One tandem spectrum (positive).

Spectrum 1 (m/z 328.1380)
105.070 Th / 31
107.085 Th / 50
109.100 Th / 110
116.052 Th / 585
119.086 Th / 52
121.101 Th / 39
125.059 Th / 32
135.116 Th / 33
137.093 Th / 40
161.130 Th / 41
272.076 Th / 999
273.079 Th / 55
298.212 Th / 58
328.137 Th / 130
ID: Tentative composition C15H22NO7+. This spectrum alone may not be enough to confirm it. Confidence 0.66. RT = 458 s Collision energy 24.
Peaks: 328.137 precursor; 272.076 C11H14NO7+ (C4H8 lost); 109.100 C8H13+; 107.085 C8H11+

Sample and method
Source: Homo sapiens
Instrument: Agilent 6550 QTOF
Clinical group: unexplained infertility
Method: RPLC positive mode
Material: follicular fluid
This injection: sample source: Follicular fluid; fertility status: UI
Title: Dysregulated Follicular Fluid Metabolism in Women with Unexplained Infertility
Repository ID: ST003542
